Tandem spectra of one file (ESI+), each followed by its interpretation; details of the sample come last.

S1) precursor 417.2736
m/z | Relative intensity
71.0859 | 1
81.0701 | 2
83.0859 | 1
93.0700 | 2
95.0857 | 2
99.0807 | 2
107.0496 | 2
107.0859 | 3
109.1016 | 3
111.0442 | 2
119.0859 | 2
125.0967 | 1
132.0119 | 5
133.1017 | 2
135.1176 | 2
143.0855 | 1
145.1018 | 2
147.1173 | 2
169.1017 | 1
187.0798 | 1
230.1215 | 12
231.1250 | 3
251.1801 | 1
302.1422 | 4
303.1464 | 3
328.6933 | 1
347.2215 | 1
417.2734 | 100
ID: C22H38N2NaO4+; most likely C22H38N2O4 as [M+Na]+. No structure assigned. Another ion of the same compound would help confirm this. Confidence 0.78. RT 3.9 min.
Peaks:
- 417.2734 precursor
- 347.2215 C19H32NaO4+
- 251.1801 C19H23+
- 169.1017 C13H13+
- 147.1173 C11H15+
- 145.1018 C11H13+
- 143.0855 C11H11+
- 135.1176 C10H15+
- 133.1017 C10H13+
- 125.0967 C8H13O+
- 119.0859 C9H11+
- 111.0442 C6H7O2+
- 109.1016 C8H13+
- 107.0859 C8H11+
- 107.0496 C7H7O+
- 99.0807 C6H11O+
- 95.0857 C7H11+
- 93.0700 C7H9+
- 83.0859 C6H11+
- 81.0701 C6H9+
- 71.0859 C5H11+

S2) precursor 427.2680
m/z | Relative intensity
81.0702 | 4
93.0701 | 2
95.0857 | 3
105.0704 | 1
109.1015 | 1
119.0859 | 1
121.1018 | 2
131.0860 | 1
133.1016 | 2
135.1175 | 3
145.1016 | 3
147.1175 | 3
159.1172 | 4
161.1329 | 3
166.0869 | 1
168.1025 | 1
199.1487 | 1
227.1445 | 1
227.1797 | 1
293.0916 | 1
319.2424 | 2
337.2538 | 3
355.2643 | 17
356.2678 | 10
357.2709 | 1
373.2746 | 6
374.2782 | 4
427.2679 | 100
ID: Composition C21H40NaO7+; not identified further. Another ion of the same compound would help confirm this. RT 3.8 min.

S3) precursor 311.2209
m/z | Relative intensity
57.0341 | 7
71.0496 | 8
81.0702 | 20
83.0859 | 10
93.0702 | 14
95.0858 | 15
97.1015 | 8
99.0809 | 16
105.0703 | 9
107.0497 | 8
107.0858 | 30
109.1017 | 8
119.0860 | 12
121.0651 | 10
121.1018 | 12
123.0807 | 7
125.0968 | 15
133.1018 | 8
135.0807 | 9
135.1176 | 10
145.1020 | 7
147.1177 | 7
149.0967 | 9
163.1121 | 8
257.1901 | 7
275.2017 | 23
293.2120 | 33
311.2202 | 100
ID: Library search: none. Formula: undetermined. Neutral losses: 3 H2O to 257.1901. Small ions: 163.1121 C11H15O+, 149.0967 C10H13O+, 147.1177 C11H15+, 135.1176 C10H15+, 135.0807 C9H11O+, 133.1018 C10H13+, 125.0968 C8H13O+, 123.0807 C8H11O+, 121.1018 C9H13+, 121.0651 C8H9O+, 119.0860 C9H11+, 109.1017 C8H13+, 107.0858 C8H11+, 107.0497 C7H7O+, 105.0703 C8H9+, 99.0809 C6H11O+, 97.1015 C7H13+, 95.0858 C7H11+, 93.0702 C7H9+, 83.0859 C6H11+, 81.0702 C6H9+, 71.0496 C4H7O+, 57.0341 C3H5O+. RT 4.0 min.

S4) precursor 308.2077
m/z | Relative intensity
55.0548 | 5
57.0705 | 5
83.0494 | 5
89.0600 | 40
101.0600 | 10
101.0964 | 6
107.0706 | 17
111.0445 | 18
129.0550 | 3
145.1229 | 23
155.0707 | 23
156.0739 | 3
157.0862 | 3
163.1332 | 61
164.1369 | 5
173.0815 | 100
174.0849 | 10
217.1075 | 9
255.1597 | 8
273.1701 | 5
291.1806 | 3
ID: Composition C14H30NO6+; not identified further. Confidence 1.00. RT 3.9 min.
Peaks:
- 273.1701 C14H25O5+
- 255.1597 C14H23O4+
- 163.1332 C8H19O3+
- 155.0707 C8H11O3+
- 145.1229 C8H17O2+
- 111.0445 C6H7O2+
- 107.0706 C4H11O3+
- 101.0964 C6H13O+
- 101.0600 C5H9O2+
- 89.0600 C4H9O2+
- 83.0494 C5H7O+
- 57.0705 C4H9+
- 55.0548 C4H7+

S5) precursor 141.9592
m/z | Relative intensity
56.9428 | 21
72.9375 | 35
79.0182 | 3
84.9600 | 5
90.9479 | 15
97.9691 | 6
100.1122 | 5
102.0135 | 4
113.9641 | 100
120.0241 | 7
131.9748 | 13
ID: Likely inorganic or metal-containing ion. Confidence 0.80. RT 3.9 min.

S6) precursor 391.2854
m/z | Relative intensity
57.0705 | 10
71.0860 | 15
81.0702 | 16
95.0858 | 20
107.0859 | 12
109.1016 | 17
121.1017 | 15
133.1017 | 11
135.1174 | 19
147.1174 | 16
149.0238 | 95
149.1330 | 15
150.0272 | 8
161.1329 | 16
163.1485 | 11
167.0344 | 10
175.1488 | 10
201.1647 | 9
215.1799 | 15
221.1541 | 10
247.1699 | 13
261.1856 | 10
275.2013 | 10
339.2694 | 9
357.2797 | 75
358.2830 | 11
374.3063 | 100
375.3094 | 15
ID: Ion formula probably C24H39O4+. Confidence 0.73. RT 3.9 min.
Peaks:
- 275.2013 C18H27O2+
- 261.1856 C17H25O2+
- 247.1699 C16H23O2+
- 221.1541 C14H21O2+
- 215.1799 C16H23+
- 201.1647 C15H21+
- 175.1488 C13H19+
- 167.0344 C8H7O4+
- 163.1485 C12H19+
- 161.1329 C12H17+
- 149.1330 C11H17+
- 149.0238 C8H5O3+
- 147.1174 C11H15+
- 135.1174 C10H15+
- 133.1017 C10H13+
- 121.1017 C9H13+
- 109.1016 C8H13+
- 107.0859 C8H11+
- 95.0858 C7H11+
- 81.0702 C6H9+
- 71.0860 C5H11+
- 57.0705 C4H9+

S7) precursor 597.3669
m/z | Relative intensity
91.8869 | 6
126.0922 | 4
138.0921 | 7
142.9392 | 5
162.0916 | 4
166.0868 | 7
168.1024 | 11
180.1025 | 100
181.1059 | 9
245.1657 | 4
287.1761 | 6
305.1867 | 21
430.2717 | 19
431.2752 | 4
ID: [M+H]+ of C33H48N4O6; best candidate, uncertain: Stercobilinogen, CCC1C(=O)NC(Cc2[nH]c(Cc3[nH]c(CC4NC(=O)C(C)C4CC)c(C)c3CCC(=O)O)c(CCC(=O)O)c2C)C1C. Likely class: Tetrapyrroles and derivatives. Confidence 0.59. RT 4.0 min.
Peaks:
- 430.2717 C24H36N3O4+
- 305.1867 C17H25N2O3+
- 287.1761 C17H23N2O2+
- 245.1657 C15H21N2O+
- 180.1025 C10H14NO2+
- 168.1024 C9H14NO2+
- 166.0868 C9H12NO2+
- 138.0921 C8H12NO+
Possible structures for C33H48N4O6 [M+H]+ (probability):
- Stercobilinogen, CCC1C(=O)NC(Cc2[nH]c(Cc3[nH]c(CC4NC(=O)C(C)C4CC)c(C)c3CCC(=O)O)c(CCC(=O)O)c2C)C1C: 0.59
- other: 0.41

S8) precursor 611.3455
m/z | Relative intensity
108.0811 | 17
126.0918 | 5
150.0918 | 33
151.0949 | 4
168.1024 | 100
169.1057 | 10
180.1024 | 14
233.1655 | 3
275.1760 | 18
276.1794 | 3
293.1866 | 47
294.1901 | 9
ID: Ion formula probably C33H47N4O7+. Likely class: Tetrapyrroles and derivatives. Confidence 0.85. RT 3.9 min.
Peaks:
- 293.1866 C16H25N2O3+
- 275.1760 C16H23N2O2+
- 180.1024 C10H14NO2+
- 168.1024 C9H14NO2+
- 150.0918 C9H12NO+
- 126.0918 C7H12NO+
- 108.0811 C7H10N+

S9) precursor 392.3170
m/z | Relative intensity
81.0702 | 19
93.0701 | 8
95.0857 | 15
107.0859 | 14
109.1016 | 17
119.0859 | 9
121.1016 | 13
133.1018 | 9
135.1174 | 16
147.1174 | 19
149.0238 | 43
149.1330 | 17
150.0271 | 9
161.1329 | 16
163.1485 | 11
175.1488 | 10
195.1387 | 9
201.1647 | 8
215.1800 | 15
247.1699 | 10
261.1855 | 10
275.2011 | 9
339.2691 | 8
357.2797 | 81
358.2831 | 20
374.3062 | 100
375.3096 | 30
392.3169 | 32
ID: Tentatively CC(CCC(=O)O)C1CCC2C3C(O)CC4CC(N)CCC4(C)C3CCC12C or a related isomer (C24H41NO3, [M+H]+). Likely class: Steroids and steroid derivatives. Confidence 0.51. RT 4.0 min.
Peaks:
- 392.3169 precursor
- 374.3062 C24H40NO2+
- 357.2797 C24H37O2+
- 339.2691 C24H35O+
- 275.2011 C18H27O2+
- 261.1855 C17H25O2+
- 247.1699 C16H23O2+
- 215.1800 C16H23+
- 201.1647 C15H21+
- 195.1387 C12H19O2+
- 175.1488 C13H19+
- 163.1485 C12H19+
- 161.1329 C12H17+
- 149.1330 C11H17+
- 149.0238 C8H5O3+
- 147.1174 C11H15+
- 135.1174 C10H15+
- 133.1018 C10H13+
- 121.1016 C9H13+
- 119.0859 C9H11+
- 109.1016 C8H13+
- 107.0859 C8H11+
- 95.0857 C7H11+
- 93.0701 C7H9+
- 81.0702 C6H9+
Possible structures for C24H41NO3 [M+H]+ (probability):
- CC(CCC(=O)O)C1CCC2C3C(O)CC4CC(N)CCC4(C)C3CCC12C: 0.12
- CC(CCC(=O)O)C1CCC2C3CCC4CC(N)CCC4(C)C3CC(O)C12C: 0.08
- other: 0.80

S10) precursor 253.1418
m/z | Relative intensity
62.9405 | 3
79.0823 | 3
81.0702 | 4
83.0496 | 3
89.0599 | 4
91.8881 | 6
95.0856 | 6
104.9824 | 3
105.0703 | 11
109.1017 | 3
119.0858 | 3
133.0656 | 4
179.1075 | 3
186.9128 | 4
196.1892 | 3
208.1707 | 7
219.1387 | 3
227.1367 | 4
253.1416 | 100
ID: Ion formula probably C12H22NaO4+. This spectrum alone may not be enough to confirm it. Confidence 0.74. RT 3.9 min.
Peaks:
- 253.1416 precursor
- 179.1075 C11H15O2+
- 133.0656 C9H9O+
- 119.0858 C9H11+
- 109.1017 C8H13+
- 105.0703 C8H9+
- 95.0856 C7H11+
- 89.0599 C4H9O2+
- 83.0496 C5H7O+
- 81.0702 C6H9+

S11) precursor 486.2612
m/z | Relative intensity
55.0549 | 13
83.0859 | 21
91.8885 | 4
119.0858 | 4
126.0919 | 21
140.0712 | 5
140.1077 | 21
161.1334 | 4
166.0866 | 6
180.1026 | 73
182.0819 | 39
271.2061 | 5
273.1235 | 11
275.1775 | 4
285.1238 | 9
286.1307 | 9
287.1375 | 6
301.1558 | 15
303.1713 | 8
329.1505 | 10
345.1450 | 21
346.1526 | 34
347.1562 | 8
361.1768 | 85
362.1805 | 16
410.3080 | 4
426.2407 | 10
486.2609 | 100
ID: C26H36N3O6+; most likely C26H35N3O6 as [M+H]+. No structure assigned. Confidence 0.73. RT 3.9 min.
Peaks:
- 486.2609 precursor
- 426.2407 C24H32N3O4+
- 361.1768 C19H25N2O5+
- 346.1526 C18H22N2O5+•
- 345.1450 C18H21N2O5+
- 329.1505 C18H21N2O4+
- 303.1713 C17H23N2O3+
- 301.1558 C17H21N2O3+
- 285.1238 C16H17N2O3+
- 273.1235 C15H17N2O3+
- 271.2061 C19H27O+
- 182.0819 C9H12NO3+
- 180.1026 C10H14NO2+
- 166.0866 C9H12NO2+
- 161.1334 C12H17+
- 140.1077 C8H14NO+
- 140.0712 C7H10NO2+
- 126.0919 C7H12NO+
- 119.0858 C9H11+
- 83.0859 C6H11+
- 55.0549 C4H7+

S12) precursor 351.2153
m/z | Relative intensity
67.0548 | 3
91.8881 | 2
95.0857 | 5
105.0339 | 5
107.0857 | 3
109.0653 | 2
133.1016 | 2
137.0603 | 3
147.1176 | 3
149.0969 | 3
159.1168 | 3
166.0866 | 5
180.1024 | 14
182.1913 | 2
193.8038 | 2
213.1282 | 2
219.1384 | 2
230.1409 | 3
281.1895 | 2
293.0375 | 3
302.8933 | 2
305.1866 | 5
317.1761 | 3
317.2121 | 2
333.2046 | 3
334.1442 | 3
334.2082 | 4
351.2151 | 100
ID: Ion formula probably C18H32NaO5+. Another ion of the same compound would help confirm this. RT 3.9 min.

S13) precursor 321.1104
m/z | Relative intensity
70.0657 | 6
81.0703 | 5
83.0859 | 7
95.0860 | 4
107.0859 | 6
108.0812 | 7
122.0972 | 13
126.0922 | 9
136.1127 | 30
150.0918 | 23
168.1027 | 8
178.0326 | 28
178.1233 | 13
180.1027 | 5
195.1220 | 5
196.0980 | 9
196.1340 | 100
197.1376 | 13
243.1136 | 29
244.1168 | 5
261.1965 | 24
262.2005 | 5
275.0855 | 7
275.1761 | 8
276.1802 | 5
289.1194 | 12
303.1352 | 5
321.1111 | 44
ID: Composition C18H18NaO4+; not identified further. Another ion of the same compound would help confirm this. Much of the strong signal is not assigned to this ion. RT 3.9 min.

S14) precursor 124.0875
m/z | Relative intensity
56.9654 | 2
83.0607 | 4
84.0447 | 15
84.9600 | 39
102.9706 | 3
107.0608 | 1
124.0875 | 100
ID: Composition C6H10N3+; not identified further. Possibly formed in the source. RT 3.9 min.

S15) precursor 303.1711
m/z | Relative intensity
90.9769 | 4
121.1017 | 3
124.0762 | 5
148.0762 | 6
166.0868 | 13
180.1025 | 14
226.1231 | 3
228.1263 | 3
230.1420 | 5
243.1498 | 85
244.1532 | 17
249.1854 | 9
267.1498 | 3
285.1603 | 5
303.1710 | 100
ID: Tentatively CCC1=C(C)C(=O)NC1=Cc1[nH]c(C)c(CCC(=O)O)c1C or a related isomer (C17H22N2O3, [M+H]+). Likely class: Tetrapyrroles and derivatives. Confidence 0.52. RT 4.0 min.
Peaks:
- 303.1710 precursor
- 285.1603 C17H21N2O2+
- 243.1498 C15H19N2O+
- 180.1025 C10H14NO2+
- 166.0868 C9H12NO2+
- 148.0762 C9H10NO+
- 124.0762 C7H10NO+
Possible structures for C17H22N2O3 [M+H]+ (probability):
- CCC1=C(C)C(=O)NC1=Cc1[nH]c(C)c(CCC(=O)O)c1C: 0.29
- CCC1=C(CC)C(=Cc2[nH]cc(CCC(=O)O)c2C)NC1=O: 0.05
- CCC1=C(C)C(=O)NC1=Cc1cc(C)c(CCCC(=O)O)[nH]1: 0.04
- other: 0.62

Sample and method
Organism: Homo sapiens
Mass spectrometer: Q Exactive
Sample: material: feces; material form: aqueous; treatment: vegan diet; method: Q Exactive, C18 reverse phase, positive mode; extract: methanol-water (1:1)
Data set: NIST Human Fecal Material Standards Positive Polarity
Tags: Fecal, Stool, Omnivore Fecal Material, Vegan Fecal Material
